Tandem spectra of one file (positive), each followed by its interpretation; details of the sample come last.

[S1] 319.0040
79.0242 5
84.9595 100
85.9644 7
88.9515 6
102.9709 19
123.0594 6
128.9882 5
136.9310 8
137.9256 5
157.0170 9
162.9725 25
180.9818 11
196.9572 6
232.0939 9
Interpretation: Reads as inorganic or metal-containing ion. A better scan would help confirm this. Eluted at 1.8 min.

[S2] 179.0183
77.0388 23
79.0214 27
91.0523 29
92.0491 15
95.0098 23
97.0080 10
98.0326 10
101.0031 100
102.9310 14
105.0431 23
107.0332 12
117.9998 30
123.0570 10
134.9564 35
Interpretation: Best ion formula, uncertain: C4H12NaO2S2+. The call may need more than this one scan. Much of the strong signal is not assigned to this ion. Eluted at 1.4 min.

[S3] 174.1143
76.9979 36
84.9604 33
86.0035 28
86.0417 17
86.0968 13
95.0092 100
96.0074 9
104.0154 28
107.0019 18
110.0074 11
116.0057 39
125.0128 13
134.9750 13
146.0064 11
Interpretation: Small ions: 86.0968 C5H12N+. No formula scored well. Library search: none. Eluted at 1.7 min.

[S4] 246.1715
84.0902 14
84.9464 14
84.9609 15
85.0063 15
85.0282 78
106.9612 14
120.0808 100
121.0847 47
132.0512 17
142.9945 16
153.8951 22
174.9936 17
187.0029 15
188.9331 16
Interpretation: Best ion formula, uncertain: C12H24NO4+. Much of the strong signal is not assigned to this ion. Eluted at 1.3 min.

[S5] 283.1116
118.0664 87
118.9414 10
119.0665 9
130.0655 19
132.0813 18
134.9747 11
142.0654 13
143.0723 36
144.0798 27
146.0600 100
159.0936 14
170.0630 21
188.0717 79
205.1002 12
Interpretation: Small ions: 132.0813 C9H10N+, 130.0655 C9H8N+, 118.0664 C8H8N+. Formula candidates: C13H19N2O3S+, score 0.09. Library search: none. Eluted at 1.4 min.

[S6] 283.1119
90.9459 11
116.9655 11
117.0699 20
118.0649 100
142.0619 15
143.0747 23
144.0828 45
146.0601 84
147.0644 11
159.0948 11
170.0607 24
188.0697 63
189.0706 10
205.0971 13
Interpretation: Small ions: 118.0649 C8H8N+, 117.0699 C9H9+. No formula scored well. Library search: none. Eluted at 1.5 min.

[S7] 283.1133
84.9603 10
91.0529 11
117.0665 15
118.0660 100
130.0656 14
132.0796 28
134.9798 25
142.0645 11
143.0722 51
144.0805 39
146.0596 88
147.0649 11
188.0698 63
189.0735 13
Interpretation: Small ions: 130.0656 C9H8N+, 118.0660 C8H8N+. No formula scored well. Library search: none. Eluted at 1.4 min.

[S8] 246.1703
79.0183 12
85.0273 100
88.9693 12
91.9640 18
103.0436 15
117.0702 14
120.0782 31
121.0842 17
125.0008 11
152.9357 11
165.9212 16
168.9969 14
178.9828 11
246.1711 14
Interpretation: Best ion formula, uncertain: C12H24NO4+. Eluted at 1.4 min.
Annotated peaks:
  246.1711 = C12H24NO4+ (precursor)
  117.0702 = C9H9+
  85.0273 = C4H5O2+
  79.0183 = C5H3O+

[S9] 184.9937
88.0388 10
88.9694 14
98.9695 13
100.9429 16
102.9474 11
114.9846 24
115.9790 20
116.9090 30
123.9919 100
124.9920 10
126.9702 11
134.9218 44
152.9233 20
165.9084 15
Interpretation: Reads as inorganic or metal-containing ion. A better scan would help confirm this. Eluted at 1.5 min.

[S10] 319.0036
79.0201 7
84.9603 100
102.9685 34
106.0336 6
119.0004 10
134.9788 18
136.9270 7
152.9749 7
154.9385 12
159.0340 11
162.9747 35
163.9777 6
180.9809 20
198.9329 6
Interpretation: Reads as inorganic or metal-containing ion. A better scan would help confirm this. Eluted at 1.8 min.

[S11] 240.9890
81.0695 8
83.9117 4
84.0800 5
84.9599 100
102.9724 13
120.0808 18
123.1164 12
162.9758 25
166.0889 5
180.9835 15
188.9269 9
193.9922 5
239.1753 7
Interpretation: Reads as inorganic or metal-containing ion. Eluted at 1.3 min.

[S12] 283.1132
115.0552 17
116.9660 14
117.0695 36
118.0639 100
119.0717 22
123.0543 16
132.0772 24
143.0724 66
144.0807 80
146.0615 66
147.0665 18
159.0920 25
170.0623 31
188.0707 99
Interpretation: Small ions: 117.0695 C9H9+, 115.0552 C9H7+. No formula scored well. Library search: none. Eluted at 1.4 min.

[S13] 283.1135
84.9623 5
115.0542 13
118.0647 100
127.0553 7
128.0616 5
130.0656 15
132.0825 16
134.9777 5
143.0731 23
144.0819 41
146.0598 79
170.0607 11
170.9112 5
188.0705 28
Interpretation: Small ions: 144.0819 C10H10N+, 130.0656 C9H8N+, 115.0542 C9H7+. No formula scored well. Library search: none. Eluted at 1.6 min.

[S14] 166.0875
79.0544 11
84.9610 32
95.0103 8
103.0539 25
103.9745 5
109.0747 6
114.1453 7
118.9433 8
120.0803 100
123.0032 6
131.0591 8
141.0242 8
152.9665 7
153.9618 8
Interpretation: C9H12NO2+; most likely C9H11NO2 as [M+H]+. No structure assigned. A better scan would help confirm this. Eluted at 1.9 min.
Possible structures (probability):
  0.09 Phenylalanine, NC(Cc1ccccc1)C(=O)O as [M+H]+
  0.06 Cinnamic acid, O=C(O)C=Cc1ccccc1 as [M+NH4]+
  0.85 none of these
Annotated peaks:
  120.0803 = C8H10N+
  103.0539 = C8H7+
  79.0544 = C6H7+

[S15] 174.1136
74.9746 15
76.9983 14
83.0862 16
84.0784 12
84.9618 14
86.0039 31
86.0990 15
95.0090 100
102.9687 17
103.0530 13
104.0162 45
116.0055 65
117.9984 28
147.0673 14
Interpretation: Small ions: 83.0862 C6H11+. No formula scored well. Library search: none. Eluted at 1.6 min.

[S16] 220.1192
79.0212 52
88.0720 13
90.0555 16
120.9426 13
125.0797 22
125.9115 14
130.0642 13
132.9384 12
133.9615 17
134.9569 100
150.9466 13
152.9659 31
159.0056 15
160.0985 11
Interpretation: Best ion formula, uncertain: C9H18NO5+. Much of the strong signal is not assigned to this ion. Eluted at 1.8 min.

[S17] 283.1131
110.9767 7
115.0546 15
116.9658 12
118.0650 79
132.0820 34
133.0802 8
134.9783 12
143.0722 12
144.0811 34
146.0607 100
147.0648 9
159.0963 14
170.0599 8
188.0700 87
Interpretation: Small ions: 144.0811 C10H10N+, 132.0820 C9H10N+, 118.0650 C8H8N+, 115.0546 C9H7+. Formula candidates: C13H19N2O3S+, score 0.37. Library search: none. Eluted at 1.5 min.

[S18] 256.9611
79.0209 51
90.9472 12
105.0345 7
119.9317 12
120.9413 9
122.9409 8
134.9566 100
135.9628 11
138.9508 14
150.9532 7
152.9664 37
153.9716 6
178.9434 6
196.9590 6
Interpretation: Reads as inorganic or metal-containing ion. Eluted at 1.4 min.

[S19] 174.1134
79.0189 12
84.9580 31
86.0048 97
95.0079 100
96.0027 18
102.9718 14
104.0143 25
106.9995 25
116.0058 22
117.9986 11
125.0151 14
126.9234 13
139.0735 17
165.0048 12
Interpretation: No formula scored well. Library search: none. Eluted at 1.5 min.

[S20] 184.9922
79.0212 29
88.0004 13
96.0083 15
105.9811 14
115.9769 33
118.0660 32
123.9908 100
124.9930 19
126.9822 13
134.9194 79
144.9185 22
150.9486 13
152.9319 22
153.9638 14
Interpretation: No formula scored well. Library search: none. Eluted at 1.4 min.

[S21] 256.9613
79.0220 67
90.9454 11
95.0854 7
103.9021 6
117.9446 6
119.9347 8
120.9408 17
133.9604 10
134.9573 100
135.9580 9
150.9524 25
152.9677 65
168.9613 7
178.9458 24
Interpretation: Reads as inorganic or metal-containing ion. Eluted at 1.3 min.

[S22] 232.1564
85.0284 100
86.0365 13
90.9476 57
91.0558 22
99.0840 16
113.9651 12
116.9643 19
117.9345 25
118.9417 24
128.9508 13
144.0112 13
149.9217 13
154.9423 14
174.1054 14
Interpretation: Best ion formula, uncertain: C11H22NO4+. Much of the strong signal is not assigned to this ion. Eluted at 1.8 min.

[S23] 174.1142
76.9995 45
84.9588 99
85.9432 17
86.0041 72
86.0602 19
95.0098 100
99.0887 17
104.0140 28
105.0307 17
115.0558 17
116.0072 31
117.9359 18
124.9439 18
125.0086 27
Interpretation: Best ion formula, uncertain: C8H16NO3+. A better scan would help confirm this. Much of the strong signal is not assigned to this ion. Eluted at 1.8 min.

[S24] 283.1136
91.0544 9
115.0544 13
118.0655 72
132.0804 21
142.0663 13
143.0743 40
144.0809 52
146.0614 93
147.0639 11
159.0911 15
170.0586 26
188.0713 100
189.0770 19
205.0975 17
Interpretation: Small ions: 118.0655 C8H8N+, 115.0544 C9H7+, 91.0544 C7H7+. No formula scored well. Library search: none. Eluted at 1.8 min.

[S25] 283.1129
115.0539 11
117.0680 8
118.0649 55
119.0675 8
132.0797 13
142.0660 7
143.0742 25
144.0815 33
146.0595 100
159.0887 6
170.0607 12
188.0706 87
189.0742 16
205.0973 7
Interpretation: Small ions: 144.0815 C10H10N+, 118.0649 C8H8N+, 115.0539 C9H7+. Formula candidates: C13H19N2O3S+, score 0.48. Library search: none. Eluted at 1.8 min.

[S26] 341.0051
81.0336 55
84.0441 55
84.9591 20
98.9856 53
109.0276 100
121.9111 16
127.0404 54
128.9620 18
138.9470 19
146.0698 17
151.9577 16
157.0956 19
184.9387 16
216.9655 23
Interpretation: Ion formula C6H15O12P2+; adduct and structure open. Eluted at 1.5 min.

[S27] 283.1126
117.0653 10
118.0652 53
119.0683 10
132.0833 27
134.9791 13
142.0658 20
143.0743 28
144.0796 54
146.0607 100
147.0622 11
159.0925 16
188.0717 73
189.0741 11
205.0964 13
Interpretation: Small ions: 118.0652 C8H8N+, 117.0653 C4H9N2O2+. No formula scored well. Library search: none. Eluted at 1.5 min.

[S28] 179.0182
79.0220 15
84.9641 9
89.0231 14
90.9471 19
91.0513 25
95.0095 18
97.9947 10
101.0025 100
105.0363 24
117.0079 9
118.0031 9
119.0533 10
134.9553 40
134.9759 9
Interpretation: Best ion formula, uncertain: C4H12NaO2S2+. The call may need more than this one scan. Eluted at 1.4 min.
Annotated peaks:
  134.9553 = CH4NaO2S2+
  105.0363 = C4H9OS+
  101.0025 = C2H6NaOS+
  79.0220 = C2H7OS+

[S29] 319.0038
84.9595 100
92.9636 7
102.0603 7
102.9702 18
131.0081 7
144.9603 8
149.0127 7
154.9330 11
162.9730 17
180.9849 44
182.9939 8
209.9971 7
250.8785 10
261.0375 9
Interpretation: Reads as inorganic or metal-containing ion. A better scan would help confirm this. Eluted at 1.8 min.

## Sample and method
Source: Mus musculus
MS platform: maXis
Preparation in this study: Tissue homogenized with a bead in 50% methanol (aqueous), then 3:1 dichloromethane:methanol (organic). Kinetex C8 column, water/acetonitrile with 0.1% formic acid, maXis Impact HD QTOF, positive mode, data-dependent MS/MS.
Material: footpad tissue
Dataset: Molecular changes associated with cutaneous leishmaniasis
Keywords: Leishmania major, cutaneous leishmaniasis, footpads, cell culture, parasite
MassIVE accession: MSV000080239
